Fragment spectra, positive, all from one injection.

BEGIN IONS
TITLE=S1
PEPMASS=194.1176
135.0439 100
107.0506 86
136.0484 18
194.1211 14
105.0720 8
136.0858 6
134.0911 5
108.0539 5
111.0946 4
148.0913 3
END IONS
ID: Ion formula C11H16NO2+; adduct and structure open. This scan alone may not settle the call. Elutes at 13.1 min.

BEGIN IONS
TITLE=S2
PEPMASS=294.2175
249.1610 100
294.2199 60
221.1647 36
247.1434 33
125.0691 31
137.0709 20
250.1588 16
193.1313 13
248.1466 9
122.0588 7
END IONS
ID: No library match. Tentative formulas, best first: C16H28N3O2+, score 0.17. Losses from the precursor: C2H7N to 249.1610. By mass alone: 137.0709 C7H9N2O+. Elutes at 11.5 min.

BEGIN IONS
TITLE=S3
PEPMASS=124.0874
124.0869 100 C6H10N3+ precursor
107.0604 10 C6H7N2+ loss of NH3
109.0729 4
121.0905 2
106.9065 2
END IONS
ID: Tentative composition C6H10N3+. May be an in-source fragment. Elutes at 13.0 min.

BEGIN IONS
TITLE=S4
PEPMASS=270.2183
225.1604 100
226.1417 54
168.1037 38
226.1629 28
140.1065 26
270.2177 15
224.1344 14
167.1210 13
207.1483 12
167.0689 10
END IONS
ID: Tentative composition C14H28N3O2+. This scan alone may not settle the call. Elutes at 12.5 min.

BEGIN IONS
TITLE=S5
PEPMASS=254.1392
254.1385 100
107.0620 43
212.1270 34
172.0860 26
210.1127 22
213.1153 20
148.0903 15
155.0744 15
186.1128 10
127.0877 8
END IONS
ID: Ion formula C14H16N5+; adduct and structure open. This scan alone may not settle the call. Elutes at 13.0 min.

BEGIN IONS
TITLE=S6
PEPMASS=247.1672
124.0875 100 C6H10N3+ loss of C6H9N3
148.0879 28
125.0884 18
189.1137 9 C10H13N4+ loss of C2H6N2
107.0620 8
165.1185 7
153.9809 4
136.0623 4
116.0063 3
112.0790 3
END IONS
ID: Ion formula C12H19N6+; adduct and structure open. This scan alone may not settle the call. Elutes at 13.1 min.

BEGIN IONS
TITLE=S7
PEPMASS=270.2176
225.1600 100 C12H21N2O2+ loss of C2H7N
226.1430 61
168.1010 35 C9H14NO2+ loss of C5H14N2
140.1069 26 C8H14NO+ loss of C6H14N2O
207.1465 25
270.2210 16
167.1162 16
229.1395 15
169.0866 11
224.1247 10
END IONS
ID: Likely formula C14H27N3O2 ([M+H]+, ion C14H28N3O2+). This scan alone may not settle the call. Elutes at 13.0 min.

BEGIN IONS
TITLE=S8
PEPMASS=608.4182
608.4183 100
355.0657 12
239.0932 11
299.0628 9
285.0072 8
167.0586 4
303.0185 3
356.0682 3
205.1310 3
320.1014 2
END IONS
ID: Likely siloxane background ion. This scan alone may not settle the call. Elutes at 12.6 min.

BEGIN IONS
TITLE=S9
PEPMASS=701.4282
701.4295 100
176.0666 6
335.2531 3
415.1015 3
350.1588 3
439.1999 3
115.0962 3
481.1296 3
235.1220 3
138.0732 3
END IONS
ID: Tentative composition C40H61O10+. This scan alone may not settle the call. Elutes at 11.6 min.

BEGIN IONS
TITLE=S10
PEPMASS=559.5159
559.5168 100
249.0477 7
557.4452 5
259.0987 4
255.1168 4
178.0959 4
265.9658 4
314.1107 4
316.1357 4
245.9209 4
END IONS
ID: Tentative composition C34H68N2NaO2+. This ion alone may not settle the call. Elutes at 11.7 min.

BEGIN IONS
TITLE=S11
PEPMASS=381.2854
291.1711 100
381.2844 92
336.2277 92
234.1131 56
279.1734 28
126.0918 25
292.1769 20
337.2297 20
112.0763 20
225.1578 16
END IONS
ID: Likely formula C20H36N4O3 ([M+H]+, ion C20H37N4O3+). Elutes at 13.1 min.

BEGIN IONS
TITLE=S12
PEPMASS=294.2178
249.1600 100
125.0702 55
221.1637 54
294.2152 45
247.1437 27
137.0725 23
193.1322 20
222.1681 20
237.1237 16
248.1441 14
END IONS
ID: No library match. Tentative formulas, best first: C16H28N3O2+, score 0.17. Losses from the precursor: C2H7N to 249.1600. Elutes at 12.5 min.

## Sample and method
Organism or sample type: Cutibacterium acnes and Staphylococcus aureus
Mass spectrometer: maXis
Strain: KPA171202 and JE2
Medium: BHI with XAD16
Setting: anaerobic
Treatment: coculture
Extract: methanol-water (4:1)
Material: culture XAD16 extract
Method: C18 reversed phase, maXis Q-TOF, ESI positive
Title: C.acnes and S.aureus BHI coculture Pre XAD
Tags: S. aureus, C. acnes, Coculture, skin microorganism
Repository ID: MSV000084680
